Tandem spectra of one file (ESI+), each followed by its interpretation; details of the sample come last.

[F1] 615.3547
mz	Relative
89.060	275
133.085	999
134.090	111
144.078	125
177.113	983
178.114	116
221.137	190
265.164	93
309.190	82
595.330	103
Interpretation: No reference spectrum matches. Formula: undetermined. Small ions: 133.085 C6H13O3+, 89.060 C4H9O2+. tR 3.3 min.

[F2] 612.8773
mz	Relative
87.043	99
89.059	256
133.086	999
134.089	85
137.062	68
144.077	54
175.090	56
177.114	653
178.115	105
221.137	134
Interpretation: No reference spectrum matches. Formula: undetermined. Small ions: 133.086 C6H13O3+, 89.059 C4H9O2+, 87.043 C4H7O2+. tR 3.3 min.

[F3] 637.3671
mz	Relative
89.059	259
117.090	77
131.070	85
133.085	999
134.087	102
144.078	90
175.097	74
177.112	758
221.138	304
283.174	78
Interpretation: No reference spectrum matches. Formula: undetermined. Small ions: 133.085 C6H13O3+, 131.070 C6H11O3+, 117.090 C6H13O2+, 89.059 C4H9O2+. tR 3.3 min.

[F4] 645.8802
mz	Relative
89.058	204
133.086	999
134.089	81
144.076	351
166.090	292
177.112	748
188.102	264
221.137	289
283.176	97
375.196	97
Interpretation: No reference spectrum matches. Formula: undetermined. Small ions: 144.076 C5H10N3O2+, 133.086 C6H13O3+. tR 3.3 min.

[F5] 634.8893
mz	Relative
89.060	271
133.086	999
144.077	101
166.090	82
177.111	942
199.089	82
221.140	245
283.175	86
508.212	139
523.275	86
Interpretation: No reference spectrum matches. Formula: undetermined. Small ions: 133.086 C6H13O3+, 89.060 C4H9O2+. tR 3.4 min.

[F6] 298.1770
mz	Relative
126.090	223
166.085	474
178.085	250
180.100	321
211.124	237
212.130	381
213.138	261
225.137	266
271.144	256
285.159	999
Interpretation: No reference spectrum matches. Formula: undetermined. tR 3.4 min.

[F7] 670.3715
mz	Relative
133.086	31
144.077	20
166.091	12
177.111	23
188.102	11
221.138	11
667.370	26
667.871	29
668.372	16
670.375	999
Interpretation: Tentative composition C32H57NNaO12+. This ion alone may not settle the call. tR 3.4 min.

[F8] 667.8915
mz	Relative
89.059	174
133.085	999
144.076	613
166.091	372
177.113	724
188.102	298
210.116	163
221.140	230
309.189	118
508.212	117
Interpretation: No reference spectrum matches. Formula: undetermined. Small ions: 144.076 C5H10N3O2+, 133.085 C6H13O3+, 89.059 C4H9O2+. tR 3.4 min.

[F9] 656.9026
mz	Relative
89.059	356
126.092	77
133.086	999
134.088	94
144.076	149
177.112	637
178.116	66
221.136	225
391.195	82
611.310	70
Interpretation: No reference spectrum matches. Formula: undetermined. Small ions: 144.076 C5H10N3O2+, 133.086 C6H13O3+, 89.059 C4H9O2+. tR 3.4 min.

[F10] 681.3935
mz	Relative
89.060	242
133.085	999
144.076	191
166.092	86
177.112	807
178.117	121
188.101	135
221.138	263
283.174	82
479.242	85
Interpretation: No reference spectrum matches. Formula: undetermined. Small ions: 144.076 C5H10N3O2+, 133.085 C6H13O3+, 89.060 C4H9O2+. tR 3.4 min.

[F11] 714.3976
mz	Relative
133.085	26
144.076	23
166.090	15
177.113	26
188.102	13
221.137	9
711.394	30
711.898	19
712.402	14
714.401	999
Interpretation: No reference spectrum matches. Formula: undetermined. Small ions: 144.076 C5H10N3O2+, 133.085 C6H13O3+. tR 3.5 min.

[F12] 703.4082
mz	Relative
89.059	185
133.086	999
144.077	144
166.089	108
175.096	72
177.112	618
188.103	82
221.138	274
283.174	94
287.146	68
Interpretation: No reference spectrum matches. Formula: undetermined. Small ions: 133.086 C6H13O3+, 89.059 C4H9O2+. tR 3.5 min.

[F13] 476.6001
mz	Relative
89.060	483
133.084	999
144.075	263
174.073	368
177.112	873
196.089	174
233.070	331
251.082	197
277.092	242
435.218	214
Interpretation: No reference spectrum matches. Formula: undetermined. Small ions: 144.075 C5H10N3O2+, 89.060 C4H9O2+. tR 3.5 min.

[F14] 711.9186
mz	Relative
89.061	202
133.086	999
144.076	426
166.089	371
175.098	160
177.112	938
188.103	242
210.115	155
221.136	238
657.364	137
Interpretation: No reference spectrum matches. Formula: undetermined. Small ions: 144.076 C5H10N3O2+, 133.086 C6H13O3+. tR 3.5 min.

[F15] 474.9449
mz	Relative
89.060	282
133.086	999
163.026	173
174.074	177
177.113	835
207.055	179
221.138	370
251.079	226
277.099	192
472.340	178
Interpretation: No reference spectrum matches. Formula: undetermined. Small ions: 133.086 C6H13O3+, 89.060 C4H9O2+. tR 3.5 min.

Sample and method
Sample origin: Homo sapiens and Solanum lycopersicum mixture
Mass spectrometer: maXis
Preparation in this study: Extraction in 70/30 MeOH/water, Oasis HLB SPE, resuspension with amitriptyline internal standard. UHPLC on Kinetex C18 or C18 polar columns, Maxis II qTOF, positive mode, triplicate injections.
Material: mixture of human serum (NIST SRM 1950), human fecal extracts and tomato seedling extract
Serum percent: 0
Extract: 70/30 methanol/water, SPE Oasis HLB
Title: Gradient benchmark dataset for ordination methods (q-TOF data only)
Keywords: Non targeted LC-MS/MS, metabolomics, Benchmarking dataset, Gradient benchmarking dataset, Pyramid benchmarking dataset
